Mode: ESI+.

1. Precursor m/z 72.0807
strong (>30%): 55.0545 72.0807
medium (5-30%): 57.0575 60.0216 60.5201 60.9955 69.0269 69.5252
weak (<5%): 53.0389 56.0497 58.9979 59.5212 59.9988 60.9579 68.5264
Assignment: Likely formula C4H9N ([M+H]+, ion C4H10N+). Confidence 0.81. Elutes at 1.2 min.
Fragment ions: 72.0807 C4H10N+ precursor; 56.0497 C3H6N+ (loss of CH4); 55.0545 C4H7+ (loss of NH3)

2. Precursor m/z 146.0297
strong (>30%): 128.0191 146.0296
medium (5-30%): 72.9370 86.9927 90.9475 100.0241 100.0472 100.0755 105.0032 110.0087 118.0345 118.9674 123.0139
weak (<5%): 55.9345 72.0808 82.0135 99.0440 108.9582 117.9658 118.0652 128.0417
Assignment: Likely magnesium adduct ion: MgC3H8NO4+. A better scan would help confirm this. Confidence 0.94. Elutes at 1.2 min.

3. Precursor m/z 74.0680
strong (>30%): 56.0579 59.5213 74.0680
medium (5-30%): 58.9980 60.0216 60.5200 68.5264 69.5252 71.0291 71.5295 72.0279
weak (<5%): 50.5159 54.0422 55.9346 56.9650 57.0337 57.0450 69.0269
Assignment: Ion formula C4H9O+; adduct and structure open. The selected precursor is its M+1 isotope peak. Elutes at 1.2 min.

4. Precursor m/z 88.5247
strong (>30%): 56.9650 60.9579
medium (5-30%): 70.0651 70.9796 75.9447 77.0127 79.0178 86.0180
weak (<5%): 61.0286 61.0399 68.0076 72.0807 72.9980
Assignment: Not annotated. Elutes at 1.2 min.

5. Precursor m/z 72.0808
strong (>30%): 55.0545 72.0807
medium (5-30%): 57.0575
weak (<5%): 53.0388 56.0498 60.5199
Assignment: Likely formula C4H9N ([M+H]+, ion C4H10N+). Confidence 0.92. Elutes at 1.1 min.
Fragment ions: 72.0807 C4H10N+ precursor; 55.0545 C4H7+ (loss of NH3)
Ranked candidates: Pyrrolidine, C1CCNC1 as [M+H]+ (0.25); 1-amino-2-methylpropan-2-ol, CC(C)(O)CN as [M+H-H2O]+ (0.05); other (0.70)

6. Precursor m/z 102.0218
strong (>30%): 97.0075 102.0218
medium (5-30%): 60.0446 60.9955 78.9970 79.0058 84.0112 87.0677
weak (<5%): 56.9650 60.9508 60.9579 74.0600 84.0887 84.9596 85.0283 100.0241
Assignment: Mass differences fit H2O to 84.0112. Elutes at 1.2 min.

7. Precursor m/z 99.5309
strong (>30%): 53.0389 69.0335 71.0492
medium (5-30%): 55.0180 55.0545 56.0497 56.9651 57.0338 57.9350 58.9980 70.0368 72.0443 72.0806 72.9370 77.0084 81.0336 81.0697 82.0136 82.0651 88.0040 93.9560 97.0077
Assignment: No annotation. Elutes at 1.0 min.

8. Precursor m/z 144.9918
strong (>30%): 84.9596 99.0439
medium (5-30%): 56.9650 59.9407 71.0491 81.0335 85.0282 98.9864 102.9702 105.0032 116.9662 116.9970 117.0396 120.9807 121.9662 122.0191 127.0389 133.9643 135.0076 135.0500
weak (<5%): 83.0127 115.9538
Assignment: Mass differences fit CO to 116.9970, CH2O2 to 98.9864. Elutes at 1.2 min.

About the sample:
Organism: Homo sapiens
Preparation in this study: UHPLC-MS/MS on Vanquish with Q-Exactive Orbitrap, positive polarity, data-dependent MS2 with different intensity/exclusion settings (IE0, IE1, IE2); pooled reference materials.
This injection: method: LC-MS/MS positive, data-dependent MS2 setting IE2; material: plasma (reference material SRM 1950)
Study: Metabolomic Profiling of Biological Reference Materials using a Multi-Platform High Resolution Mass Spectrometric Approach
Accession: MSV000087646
